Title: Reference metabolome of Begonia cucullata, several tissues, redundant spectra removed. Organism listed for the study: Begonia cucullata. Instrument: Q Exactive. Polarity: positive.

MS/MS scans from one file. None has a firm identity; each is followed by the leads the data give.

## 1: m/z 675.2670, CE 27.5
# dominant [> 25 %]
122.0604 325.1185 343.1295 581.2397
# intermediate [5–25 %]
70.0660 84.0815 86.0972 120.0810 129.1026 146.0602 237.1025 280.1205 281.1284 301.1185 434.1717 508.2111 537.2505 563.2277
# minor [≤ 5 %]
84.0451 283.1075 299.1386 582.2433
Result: Fragments with one fitting formula: 129.1026 C6H13N2O+, 122.0604 C7H8NO+, 120.0810 C8H10N+, 86.0972 C5H12N+, 84.0815 C5H10N+. Formula: undetermined. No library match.

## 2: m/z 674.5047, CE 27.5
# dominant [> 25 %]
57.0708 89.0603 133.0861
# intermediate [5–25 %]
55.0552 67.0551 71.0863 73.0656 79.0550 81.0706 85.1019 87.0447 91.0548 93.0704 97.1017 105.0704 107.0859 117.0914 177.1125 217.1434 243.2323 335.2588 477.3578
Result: Tentatively CCCCCCCCCCCOCCOCCOCCOCCOCCOCCOCCOCCOCCOCCOCCO or a related isomer (C33H68O12, [M+NH4]+). Likely class: Organooxygen compounds. (p = 0.61).
Candidates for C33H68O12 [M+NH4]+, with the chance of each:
CCCCCCCCCCCOCCOCCOCCOCCOCCOCCOCCOCCOCCOCCOCCO (0.61)
none of these (0.39)
Fragment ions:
335.2588 = C21H35O3+
243.2323 = C15H31O2+
217.1434 = C11H21O4+
177.1125 = C8H17O4+
133.0861 = C6H13O3+
117.0914 = C6H13O2+
107.0859 = C8H11+
105.0704 = C8H9+
97.1017 = C7H13+
93.0704 = C7H9+
91.0548 = C7H7+
89.0603 = C4H9O2+
87.0447 = C4H7O2+
85.1019 = C6H13+
81.0706 = C6H9+
79.0550 = C6H7+
73.0656 = C4H9O+
71.0863 = C5H11+
67.0551 = C5H7+
57.0708 = C4H9+
55.0552 = C4H7+

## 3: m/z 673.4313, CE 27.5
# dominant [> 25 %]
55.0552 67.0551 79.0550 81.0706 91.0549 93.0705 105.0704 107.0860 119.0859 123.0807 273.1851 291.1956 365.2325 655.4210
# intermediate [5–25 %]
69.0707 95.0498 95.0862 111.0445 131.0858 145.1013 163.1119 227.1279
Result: Ion formula probably C39H61O9+. (p = 0.81).
Fragment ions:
655.4210 = C39H59O8+ loss of H2O
365.2325 = C21H33O5+
291.1956 = C18H27O3+
273.1851 = C18H25O2+
227.1279 = C12H19O4+
163.1119 = C11H15O+
145.1013 = C11H13+
131.0858 = C10H11+
123.0807 = C8H11O+
119.0859 = C9H11+
111.0445 = C6H7O2+
107.0860 = C8H11+
105.0704 = C8H9+
95.0862 = C7H11+
95.0498 = C6H7O+
93.0705 = C7H9+
91.0549 = C7H7+
81.0706 = C6H9+
79.0550 = C6H7+
69.0707 = C5H9+
67.0551 = C5H7+
55.0552 = C4H7+

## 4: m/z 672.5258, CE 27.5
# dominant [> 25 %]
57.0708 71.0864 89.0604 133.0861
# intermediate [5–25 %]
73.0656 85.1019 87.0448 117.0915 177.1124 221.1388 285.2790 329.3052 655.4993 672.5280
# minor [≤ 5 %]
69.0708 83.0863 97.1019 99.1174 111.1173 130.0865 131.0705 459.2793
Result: Tentatively CCCCCCCCCCCCCCOCCOCCOCCOCCOCCOCCOCCOCCOCCOCCO or a related isomer (C34H70O11, [M+NH4]+). Likely class: Organooxygen compounds. (p = 0.59).
Candidates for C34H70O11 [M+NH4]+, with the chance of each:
CCCCCCCCCCCCCCOCCOCCOCCOCCOCCOCCOCCOCCOCCOCCO (0.59)
none of these (0.41)
Fragment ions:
672.5280 = precursor
655.4993 = C34H71O11+ loss of NH3
329.3052 = C20H41O3+
285.2790 = C18H37O2+
221.1388 = C10H21O5+
177.1124 = C8H17O4+
133.0861 = C6H13O3+
117.0915 = C6H13O2+
97.1019 = C7H13+
89.0604 = C4H9O2+
87.0448 = C4H7O2+
85.1019 = C6H13+
83.0863 = C6H11+
73.0656 = C4H9O+
71.0864 = C5H11+
69.0708 = C5H9+
57.0708 = C4H9+

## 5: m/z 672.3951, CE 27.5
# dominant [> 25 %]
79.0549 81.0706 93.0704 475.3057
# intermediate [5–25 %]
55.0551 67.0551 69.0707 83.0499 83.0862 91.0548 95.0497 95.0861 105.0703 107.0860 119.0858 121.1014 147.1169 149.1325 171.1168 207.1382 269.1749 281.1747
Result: Likely formula C34H54O12 ([M+NH4]+, ion C34H58NO12+). (p = 0.87).
Fragment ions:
475.3057 = C28H43O6+
281.1747 = C16H25O4+
269.1749 = C15H25O4+
207.1382 = C13H19O2+
171.1168 = C13H15+
149.1325 = C11H17+
147.1169 = C11H15+
121.1014 = C9H13+
119.0858 = C9H11+
107.0860 = C8H11+
105.0703 = C8H9+
95.0861 = C7H11+
95.0497 = C6H7O+
93.0704 = C7H9+
91.0548 = C7H7+
83.0862 = C6H11+
83.0499 = C5H7O+
81.0706 = C6H9+
79.0549 = C6H7+
69.0707 = C5H9+
67.0551 = C5H7+
55.0551 = C4H7+

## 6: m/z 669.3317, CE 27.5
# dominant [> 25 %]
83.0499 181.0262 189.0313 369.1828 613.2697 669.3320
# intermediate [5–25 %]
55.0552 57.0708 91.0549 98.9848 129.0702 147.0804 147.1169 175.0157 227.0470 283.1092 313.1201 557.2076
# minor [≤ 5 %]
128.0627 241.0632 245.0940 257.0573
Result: Likely formula C34H54O9P2 ([M+H]+, ion C34H55O9P2+). (p = 0.85).
Candidates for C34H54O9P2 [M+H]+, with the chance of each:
COP(=O)(OCC1(CO)COP(=O)(Oc2ccc(C(C)(C)C)cc2C(C)(C)C)OC1)Oc1ccc(C(C)(C)C)cc1C(C)(C)C (in silico) (0.19)
none of these (0.81)
Fragment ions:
669.3320 = precursor
613.2697 = C30H47O9P2+ loss of C4H8
557.2076 = C26H39O9P2+
369.1828 = C19H30O5P+
313.1201 = C15H22O5P+
283.1092 = C14H20O4P+
245.0940 = C11H18O4P+
241.0632 = C11H14O4P+
227.0470 = C10H12O4P+
189.0313 = C7H10O4P+
181.0262 = C5H10O5P+
175.0157 = C6H8O4P+
147.1169 = C11H15+
147.0804 = C10H11O+
129.0702 = C10H9+
98.9848 = H4O4P+
91.0549 = C7H7+
83.0499 = C5H7O+
57.0708 = C4H9+
55.0552 = C4H7+

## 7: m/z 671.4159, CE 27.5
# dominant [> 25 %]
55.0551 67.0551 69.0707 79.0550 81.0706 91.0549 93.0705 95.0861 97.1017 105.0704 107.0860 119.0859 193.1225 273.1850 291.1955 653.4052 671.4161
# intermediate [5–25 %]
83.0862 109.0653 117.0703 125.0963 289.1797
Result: Mass differences fit H2O to 653.4052. Fragments with one fitting formula: 125.0963 C8H13O+, 119.0859 C9H11+, 117.0703 C9H9+, 109.0653 C7H9O+, 107.0860 C8H11+, 105.0704 C8H9+, 97.1017 C7H13+, 95.0861 C7H11+, 93.0705 C7H9+, 91.0549 C7H7+, 83.0862 C6H11+, 81.0706 C6H9+, 79.0550 C6H7+. Often a marker: 91.0549 (benzyl or tropylium); isomers are possible. Formula: undetermined. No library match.

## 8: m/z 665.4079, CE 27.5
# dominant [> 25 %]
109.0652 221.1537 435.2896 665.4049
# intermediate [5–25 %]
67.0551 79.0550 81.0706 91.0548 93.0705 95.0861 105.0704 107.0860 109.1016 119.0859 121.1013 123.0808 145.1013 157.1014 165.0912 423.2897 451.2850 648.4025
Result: Fragments with one fitting formula: 157.1014 C12H13+, 145.1013 C11H13+, 123.0808 C8H11O+, 121.1013 C9H13+, 119.0859 C9H11+, 109.1016 C8H13+, 109.0652 C7H9O+, 107.0860 C8H11+, 105.0704 C8H9+, 95.0861 C7H11+, 93.0705 C7H9+, 91.0548 C7H7+. Often a marker: 91.0548 (benzyl or tropylium); isomers are possible. Formula: undetermined. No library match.

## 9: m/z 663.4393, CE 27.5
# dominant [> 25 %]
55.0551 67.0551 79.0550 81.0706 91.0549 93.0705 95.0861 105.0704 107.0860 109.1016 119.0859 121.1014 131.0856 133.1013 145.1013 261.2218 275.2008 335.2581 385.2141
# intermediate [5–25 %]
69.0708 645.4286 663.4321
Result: Mass differences fit H2O to 645.4286. Fragments with one fitting formula: 145.1013 C11H13+, 133.1013 C10H13+, 131.0856 C10H11+, 121.1014 C9H13+, 119.0859 C9H11+, 109.1016 C8H13+, 107.0860 C8H11+, 105.0704 C8H9+, 95.0861 C7H11+, 93.0705 C7H9+, 91.0549 C7H7+, 81.0706 C6H9+. Often a marker: 91.0549 (benzyl or tropylium); isomers are possible. Formula: undetermined. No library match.

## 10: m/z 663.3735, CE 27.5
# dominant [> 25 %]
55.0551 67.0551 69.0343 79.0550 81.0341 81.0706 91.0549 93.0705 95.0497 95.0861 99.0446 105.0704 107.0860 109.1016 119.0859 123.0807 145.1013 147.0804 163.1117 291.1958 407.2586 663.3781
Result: Ion formula probably C36H55O11+. (p = 0.85).
Fragment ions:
663.3781 = precursor
407.2586 = C27H35O3+
291.1958 = C18H27O3+
163.1117 = C11H15O+
147.0804 = C10H11O+
145.1013 = C11H13+
123.0807 = C8H11O+
119.0859 = C9H11+
109.1016 = C8H13+
107.0860 = C8H11+
105.0704 = C8H9+
99.0446 = C5H7O2+
95.0861 = C7H11+
95.0497 = C6H7O+
93.0705 = C7H9+
91.0549 = C7H7+
81.0706 = C6H9+
81.0341 = C5H5O+
79.0550 = C6H7+
69.0343 = C4H5O+
67.0551 = C5H7+
55.0551 = C4H7+

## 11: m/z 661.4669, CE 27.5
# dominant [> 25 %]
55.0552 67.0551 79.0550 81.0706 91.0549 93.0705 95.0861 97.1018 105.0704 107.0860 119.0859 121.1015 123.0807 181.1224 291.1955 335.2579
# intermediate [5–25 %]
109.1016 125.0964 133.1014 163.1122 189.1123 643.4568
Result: Mass differences fit H2O to 643.4568. Fragments with one fitting formula: 163.1122 C11H15O+, 133.1014 C10H13+, 125.0964 C8H13O+, 123.0807 C8H11O+, 121.1015 C9H13+, 119.0859 C9H11+, 109.1016 C8H13+, 107.0860 C8H11+, 105.0704 C8H9+, 97.1018 C7H13+, 95.0861 C7H11+, 93.0705 C7H9+, 91.0549 C7H7+, 81.0706 C6H9+, 79.0550 C6H7+. Often a marker: 91.0549 (benzyl or tropylium); isomers are possible. Formula: undetermined. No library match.

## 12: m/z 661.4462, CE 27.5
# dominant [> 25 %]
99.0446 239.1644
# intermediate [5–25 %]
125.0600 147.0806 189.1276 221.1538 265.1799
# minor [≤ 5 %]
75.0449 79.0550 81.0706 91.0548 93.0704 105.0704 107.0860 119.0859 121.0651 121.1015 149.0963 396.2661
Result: Ion formula probably C42H61O6+. (p = 0.61).
Fragment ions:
265.1799 = C16H25O3+
239.1644 = C14H23O3+
221.1538 = C14H21O2+
189.1276 = C13H17O+
149.0963 = C10H13O+
147.0806 = C10H11O+
125.0600 = C7H9O2+
121.1015 = C9H13+
121.0651 = C8H9O+
119.0859 = C9H11+
107.0860 = C8H11+
105.0704 = C8H9+
99.0446 = C5H7O2+

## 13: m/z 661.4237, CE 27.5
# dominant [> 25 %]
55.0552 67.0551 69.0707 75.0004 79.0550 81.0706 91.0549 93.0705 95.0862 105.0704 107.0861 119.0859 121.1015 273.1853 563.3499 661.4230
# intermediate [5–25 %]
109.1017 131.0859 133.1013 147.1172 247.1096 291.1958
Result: Fragments with one fitting formula: 147.1172 C11H15+, 133.1013 C10H13+, 131.0859 C10H11+, 121.1015 C9H13+, 119.0859 C9H11+, 109.1017 C8H13+, 107.0861 C8H11+, 105.0704 C8H9+, 95.0862 C7H11+, 93.0705 C7H9+, 91.0549 C7H7+. Often a marker: 91.0549 (benzyl or tropylium); isomers are possible. Formula: undetermined. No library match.

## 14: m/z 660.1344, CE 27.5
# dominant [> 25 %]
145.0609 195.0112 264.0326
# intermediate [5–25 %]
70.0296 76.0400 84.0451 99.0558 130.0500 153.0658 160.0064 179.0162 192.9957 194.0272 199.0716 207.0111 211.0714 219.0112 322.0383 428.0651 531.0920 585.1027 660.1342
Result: Mass differences fit C2H5NO2 to 585.1027, C5H7NO3 to 531.0920. Fragments with one fitting formula: 153.0658 C7H9N2O2+, 145.0609 C5H9N2O3+, 130.0500 C5H8NO3+, 99.0558 C4H7N2O+, 84.0451 C4H6NO+, 76.0400 C2H6NO2+. Often a marker: 84.0451 (glutamate or glutamine fragment); isomers are possible. Formula: undetermined. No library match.

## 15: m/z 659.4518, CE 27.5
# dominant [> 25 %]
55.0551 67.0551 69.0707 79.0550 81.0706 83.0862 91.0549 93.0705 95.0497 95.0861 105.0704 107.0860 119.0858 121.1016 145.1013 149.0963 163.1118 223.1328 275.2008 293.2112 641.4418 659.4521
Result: Ion formula probably C39H63O8+. (p = 0.59).
Fragment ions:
659.4521 = precursor
641.4418 = C39H61O7+ loss of H2O
293.2112 = C18H29O3+
275.2008 = C18H27O2+
223.1328 = C13H19O3+
163.1118 = C11H15O+
149.0963 = C10H13O+
145.1013 = C11H13+
121.1016 = C9H13+
119.0858 = C9H11+
107.0860 = C8H11+
105.0704 = C8H9+
95.0861 = C7H11+
95.0497 = C6H7O+
93.0705 = C7H9+
91.0549 = C7H7+
83.0862 = C6H11+
81.0706 = C6H9+
79.0550 = C6H7+
69.0707 = C5H9+
67.0551 = C5H7+
55.0551 = C4H7+

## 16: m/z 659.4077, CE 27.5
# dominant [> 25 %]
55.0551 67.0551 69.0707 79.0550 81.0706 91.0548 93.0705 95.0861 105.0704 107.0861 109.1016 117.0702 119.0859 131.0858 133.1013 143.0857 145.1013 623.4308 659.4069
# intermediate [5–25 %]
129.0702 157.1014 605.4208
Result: Mass differences fit HCl to 623.4308. Fragments with one fitting formula: 157.1014 C12H13+, 145.1013 C11H13+, 143.0857 C11H11+, 133.1013 C10H13+, 131.0858 C10H11+, 129.0702 C10H9+, 119.0859 C9H11+, 117.0702 C9H9+, 109.1016 C8H13+, 107.0861 C8H11+, 105.0704 C8H9+, 95.0861 C7H11+, 93.0705 C7H9+, 91.0548 C7H7+, 81.0706 C6H9+. Often a marker: 91.0548 (benzyl or tropylium); isomers are possible. Formula: undetermined. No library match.

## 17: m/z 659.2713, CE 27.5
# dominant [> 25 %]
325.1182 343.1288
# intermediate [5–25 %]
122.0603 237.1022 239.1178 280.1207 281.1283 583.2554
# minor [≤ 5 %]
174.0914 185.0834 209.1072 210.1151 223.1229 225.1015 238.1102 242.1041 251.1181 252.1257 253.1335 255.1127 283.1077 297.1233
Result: Fragments with one fitting formula: 122.0603 C7H8NO+. Formula candidates: C35H39N4O9+, score 0.33. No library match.

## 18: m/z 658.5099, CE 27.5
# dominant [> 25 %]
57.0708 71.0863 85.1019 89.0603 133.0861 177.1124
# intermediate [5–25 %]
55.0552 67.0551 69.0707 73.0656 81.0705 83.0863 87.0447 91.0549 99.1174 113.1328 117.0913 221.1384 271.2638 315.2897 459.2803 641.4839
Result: Tentatively C13-Alcohol-10-ethoxylate, CCCCCCCCCCCCCOCCOCCOCCOCCOCCOCCOCCOCCOCCOCCO or a related isomer (C33H68O11, [M+NH4]+). Likely class: Organooxygen compounds. (p = 0.52).
Candidates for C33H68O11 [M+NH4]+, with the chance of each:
C13-Alcohol-10-ethoxylate, CCCCCCCCCCCCCOCCOCCOCCOCCOCCOCCOCCOCCOCCOCCO (0.38)
CC(C)CCCCCCCCCCOCCOCCOCCOCCOCCOCCOCCOCCOCCOCCO (0.04)
none of these (0.58)
Fragment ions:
641.4839 = C33H69O11+ loss of NH3
459.2803 = C20H43O11+
315.2897 = C19H39O3+
271.2638 = C17H35O2+
221.1384 = C10H21O5+
177.1124 = C8H17O4+
133.0861 = C6H13O3+
117.0913 = C6H13O2+
113.1328 = C8H17+
99.1174 = C7H15+
91.0549 = C7H7+
89.0603 = C4H9O2+
87.0447 = C4H7O2+
85.1019 = C6H13+
83.0863 = C6H11+
81.0705 = C6H9+
73.0656 = C4H9O+
71.0863 = C5H11+
69.0707 = C5H9+
67.0551 = C5H7+
57.0708 = C4H9+
55.0552 = C4H7+

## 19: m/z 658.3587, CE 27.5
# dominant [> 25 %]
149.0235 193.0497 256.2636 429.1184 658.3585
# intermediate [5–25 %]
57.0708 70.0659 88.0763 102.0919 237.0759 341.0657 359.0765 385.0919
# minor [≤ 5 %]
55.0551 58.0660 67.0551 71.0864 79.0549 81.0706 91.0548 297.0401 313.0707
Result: Formula candidates: C36H52NO10+, score 0.85. Under C36H52NO10+: fragments: 429.1184 C22H21O9+, 385.0919 C20H17O8+, 359.0765 C18H15O8+, 341.0657 C18H13O7+, 313.0707 C17H13O6+, 297.0401 C16H9O6+, 256.2636 C16H34NO+, 237.0759 C12H13O5+, 193.0497 C10H9O4+, 149.0235 C8H5O3+, 102.0919 C5H12NO+, 88.0763 C4H10NO+, 81.0706 C6H9+, 79.0549 C6H7+, 71.0864 C5H11+, 70.0659 C4H8N+, 58.0660 C3H8N+, 57.0708 C4H9+. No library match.

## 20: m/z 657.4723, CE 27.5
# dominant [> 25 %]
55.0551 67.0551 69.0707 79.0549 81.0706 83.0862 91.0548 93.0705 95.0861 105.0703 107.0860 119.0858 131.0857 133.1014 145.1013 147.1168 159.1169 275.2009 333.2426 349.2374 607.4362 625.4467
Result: Mass differences fit CH4O to 625.4467. Fragments with one fitting formula: 159.1169 C12H15+, 147.1168 C11H15+, 145.1013 C11H13+, 133.1014 C10H13+, 131.0857 C10H11+, 119.0858 C9H11+, 107.0860 C8H11+, 105.0703 C8H9+, 95.0861 C7H11+, 93.0705 C7H9+, 91.0548 C7H7+, 83.0862 C6H11+, 81.0706 C6H9+, 79.0549 C6H7+. Often a marker: 91.0548 (benzyl or tropylium); isomers are possible. Formula: undetermined. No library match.

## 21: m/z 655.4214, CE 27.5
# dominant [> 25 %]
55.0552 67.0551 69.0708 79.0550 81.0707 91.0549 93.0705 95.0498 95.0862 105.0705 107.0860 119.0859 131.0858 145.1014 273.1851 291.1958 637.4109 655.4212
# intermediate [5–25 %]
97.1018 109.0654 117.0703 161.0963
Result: Mass differences fit H2O to 637.4109. Fragments with one fitting formula: 145.1014 C11H13+, 131.0858 C10H11+, 119.0859 C9H11+, 117.0703 C9H9+, 109.0654 C7H9O+, 107.0860 C8H11+, 105.0705 C8H9+, 97.1018 C7H13+, 95.0862 C7H11+, 95.0498 C6H7O+, 93.0705 C7H9+, 91.0549 C7H7+. Often a marker: 91.0549 (benzyl or tropylium); isomers are possible. Formula: undetermined. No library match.

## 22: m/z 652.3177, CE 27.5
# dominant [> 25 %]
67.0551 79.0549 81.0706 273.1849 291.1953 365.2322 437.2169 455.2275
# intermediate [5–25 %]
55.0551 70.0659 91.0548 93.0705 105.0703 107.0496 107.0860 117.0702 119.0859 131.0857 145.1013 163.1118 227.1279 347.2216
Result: Ion formula probably C30H46N5O11+. The call may need more than this one scan. (p = 0.66).
Fragment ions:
365.2322 = C21H33O5+
347.2216 = C21H31O4+
291.1953 = C18H27O3+
273.1849 = C18H25O2+
227.1279 = C12H19O4+
163.1118 = C11H15O+
145.1013 = C11H13+
131.0857 = C10H11+
119.0859 = C9H11+
117.0702 = C9H9+
107.0860 = C8H11+
107.0496 = C7H7O+
105.0703 = C8H9+
93.0705 = C7H9+
91.0548 = C7H7+
81.0706 = C6H9+
79.0549 = C6H7+
70.0659 = C4H8N+
67.0551 = C5H7+
55.0551 = C4H7+
